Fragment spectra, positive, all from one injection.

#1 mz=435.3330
100.1134   24 / 111.0440   4 / 127.0868   5 [C6H11N2O+] / 128.0707   8 [C6H10NO2+] / 139.0868   11 [C7H11N2O+] / 140.0709   4 / 182.1543   28 [C11H20NO+] / 209.1653   94 [C12H21N2O+] / 210.1495   100 [C12H20NO2+] / 210.1683   14 / 211.1526   14 / 226.1918   32 [C12H24N3O+] / 227.1950   5 / 228.1598   8 [C12H22NO3+] / 335.2448   6 [C18H31N4O2+] / 336.2282   21 [C18H30N3O3+ (C6H13N lost)] / 337.2316   5 / 435.3336   31 [C24H43N4O3+ precursor]
Ion C24H43N4O3+, likely [M+H]+ of C24H42N4O3; structure open. (p = 0.75). Retention 431 s.

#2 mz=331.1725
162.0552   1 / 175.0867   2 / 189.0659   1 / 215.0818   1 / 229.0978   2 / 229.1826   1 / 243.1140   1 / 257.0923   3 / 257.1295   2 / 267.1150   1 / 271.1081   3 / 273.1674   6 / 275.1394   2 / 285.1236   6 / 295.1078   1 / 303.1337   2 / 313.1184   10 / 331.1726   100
Best ion formula, uncertain: C14H28NaO7+. Another ion of the same compound would help confirm this. Retention 457 s.

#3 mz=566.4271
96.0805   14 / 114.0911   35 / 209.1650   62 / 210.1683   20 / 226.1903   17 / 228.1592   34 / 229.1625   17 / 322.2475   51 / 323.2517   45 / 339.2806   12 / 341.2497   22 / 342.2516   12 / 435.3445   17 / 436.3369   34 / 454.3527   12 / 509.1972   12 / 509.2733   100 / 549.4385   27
Best ion formula, uncertain: C30H56N5O5+. This scan alone may not settle the call. Retention 443 s.

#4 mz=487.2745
59.0490   13 [C3H7O+] / 86.0966   3 / 87.0438   5 [C4H7O2+] / 89.0596   30 [C4H9O2+] / 107.0705   3 / 110.0716   2 / 117.0545   100 [C5H9O3+] / 120.0809   2 / 122.0712   10 / 123.0798   3 / 133.0859   12 [C6H13O3+] / 161.0812   2
[M+H]+ of C21H42O12; best candidate, uncertain: COC(=O)COCCOCCOCCOCCOCCOCCOCCOCCOCCO. (p = 0.62). Retention 441 s.
Structure candidates for C21H42O12 [M+H]+, most likely first: COC(=O)COCCOCCOCCOCCOCCOCCOCCOCCOCCO (62%) | O=C(O)CCOCCOCCOCCOCCOCCOCCOCCOCCOCCO (7%) | something else (31%)

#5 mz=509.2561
122.0712   1 / 447.2199   1 [C19H36NaO10+ (C2H6O2 lost)] / 465.2316   1 / 509.2559   100 [C21H42NaO12+ precursor]
Likely COC(=O)COCCOCCOCCOCCOCCOCCOCCOCCOCCO (C21H42O12, [M+Na]+). Likely class: Carboxylic acids and derivatives. Another ion of the same compound would help confirm this. (p = 0.74). Retention 437 s.

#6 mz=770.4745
87.0437   18 [C4H7O2+] / 89.0595   100 [C4H9O2+] / 101.0594   9 [C5H9O2+] / 107.0703   8 [C4H11O3+] / 122.0711   5 / 133.0858   66 [C6H13O3+] / 145.0856   6 [C7H13O3+] / 177.1120   9 [C8H17O4+]
Ion C33H72NO18+, likely [M+NH4]+ of C33H68O18; structure open. (p = 0.90). Retention 456 s.
Structure candidates for C33H68O18 [M+NH4]+, most likely first: OCCOCCOCCOCCOCCOCC(COCCOCCOCCOCCOCCO)OCCOCCOCCOCCOCCO (13%) | something else (87%)

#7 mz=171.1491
72.0442   18 [C3H6NO+ (C6H13N lost)] / 83.0853   6 [C6H11+ (C3H8N2O lost)] / 89.0707   39 [C3H9N2O+ (C6H10 lost)] / 113.0232   2 / 128.0622   1 / 143.0857   2 / 145.0758   1 / 156.0937   2 / 171.1492   100 [C9H19N2O+ precursor]
Ion C9H19N2O+, likely [M+H]+ of C9H18N2O; structure open. (p = 0.89). Retention 474 s.
Structure candidates for C9H18N2O [M+H]+, most likely first: 3-Cyclohexyl-1,1-dimethylurea, CN(C)C(=O)NC1CCCCC1 (28%) | something else (72%)

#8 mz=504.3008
59.0489   8 [C3H7O+] / 87.0438   5 [C4H7O2+] / 89.0594   29 [C4H9O2+ (piece *CCOCCO)] / 117.0544   100 [C5H9O3+] / 118.0579   3 / 122.0714   4 / 123.0798   2 / 133.0858   17 [C6H13O3+ (piece *CCOCCOCCO)] / 152.0701   2 / 161.0806   5 [C7H13O4+] / 177.1121   2 / 206.1020   4 [C8H16NO5+] / 254.2097   2 / 264.1956   4 / 282.2057   5 / 300.2186   3 / 318.2289   3 / 443.3163   2
Likely COC(=O)COCCOCCOCCOCCOCCOCCOCCOCCOCCO (C21H42O12, [M+NH4]+). (p = 0.78). Retention 437 s.
Structure candidates for C21H42O12 [M+NH4]+, most likely first: COC(=O)COCCOCCOCCOCCOCCOCCOCCOCCOCCO (78%) | something else (22%)

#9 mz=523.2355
110.0966   1 / 122.0713   1 / 345.1539   1 / 421.2036   1 / 465.1487   2 / 465.1761   3 / 465.2309   44 [C19H38NaO11+ (C2H2O2 lost)] / 466.1798   1 / 466.2343   9 / 467.2364   1 / 506.3156   1 / 523.2360   100 [C21H40NaO13+ precursor]
Best ion formula, uncertain: C21H40NaO13+. (p = 0.50). Retention 452 s.
Structure candidates for C21H40O13 [M+Na]+, most likely first: COC(=O)COCCOCCOCCOCCOCCOCCOCCOCCOCC(=O)O (46%) | something else (54%)

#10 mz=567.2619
114.0912   2 / 122.0711   9 / 123.0788   3 / 124.0869   2 / 167.0703   1 / 196.1697   2 / 209.1647   3 / 213.1960   2 / 271.1079   8 / 322.2504   3 / 326.2836   2 / 345.1560   2 / 439.3737   2 / 509.1620   5 / 509.1953   7 / 509.2565   100 [C21H42NaO12+ (C2H2O2 lost)] / 510.1990   2 / 510.2599   21
[M+Na]+ of C23H44O14; best candidate, uncertain: COC(=O)COCCOCCOCCOCCOCCOCCOCCOCCOCCOCC(=O)O. Another ion of the same compound would help confirm this. (p = 0.57). Retention 477 s.

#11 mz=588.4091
110.0708   34 [C5H8N3+] / 122.0710   100 [C6H8N3+] / 123.0790   37 / 583.7693   33
[M+Na]+ of C30H55N5O5; best candidate, uncertain: O=C1CCCCCNC(=O)CCCCCNC(=O)CCCCCNC(=O)CCCCCNC(=O)CCCCCN1. Another ion of the same compound would help confirm this. (p = 0.52). Retention 460 s.

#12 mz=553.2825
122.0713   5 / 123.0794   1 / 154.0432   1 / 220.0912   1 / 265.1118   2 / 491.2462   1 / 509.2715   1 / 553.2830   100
Best ion formula, uncertain: C23H46NaO13+. Another ion of the same compound would help confirm this. Retention 464 s.

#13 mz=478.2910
102.0660   10 [C3H8N3O+] / 245.0626   4 / 341.2129   2 / 361.1471   12 / 362.1515   3 / 418.2650   2 / 436.2692   4 / 442.2777   1 / 443.2529   4 [C25H35N2O5+ (H2O + NH3 lost)] / 460.1970   4 / 460.2262   5 / 460.2806   97 [C25H38N3O5+ (H2O lost)] / 478.2911   100 [C25H40N3O6+ precursor]
Ion C25H40N3O6+, likely [M+H]+ of C25H39N3O6; structure open. (p = 0.84). Retention 475 s.

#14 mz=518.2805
59.0490   8 [C3H7O+] / 86.0962   14 / 87.0440   6 [C4H7O2+] / 89.0594   6 [C4H9O2+] / 103.0388   52 [C4H7O3+] / 103.0750   4 [C5H11O2+] / 117.0545   100 [C5H9O3+] / 118.0577   2 / 122.0712   6 / 131.0705   3 / 131.0853   2 / 133.0862   5 [C6H13O3+] / 147.0650   3 / 161.0809   5 [C7H13O4+] / 173.1284   24 / 201.1230   14 / 205.1175   5
[M+NH4]+ of C21H40O13; best candidate, uncertain: COC(=O)COCCOCCOCCOCCOCCOCCOCCOCCOCC(=O)O. (p = 0.63). Retention 453 s.
Structure candidates for C21H40O13 [M+NH4]+, most likely first: COC(=O)COCCOCCOCCOCCOCCOCCOCCOCCOCC(=O)O (63%) | something else (37%)

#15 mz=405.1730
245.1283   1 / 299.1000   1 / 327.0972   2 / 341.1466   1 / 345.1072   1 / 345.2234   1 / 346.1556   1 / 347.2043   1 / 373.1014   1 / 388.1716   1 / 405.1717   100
The ion is C16H30NaO10+. Another ion of the same compound would help confirm this. Retention 453 s.

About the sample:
Source given for the study: environmental samples
MS platform: Q Exactive
Preparation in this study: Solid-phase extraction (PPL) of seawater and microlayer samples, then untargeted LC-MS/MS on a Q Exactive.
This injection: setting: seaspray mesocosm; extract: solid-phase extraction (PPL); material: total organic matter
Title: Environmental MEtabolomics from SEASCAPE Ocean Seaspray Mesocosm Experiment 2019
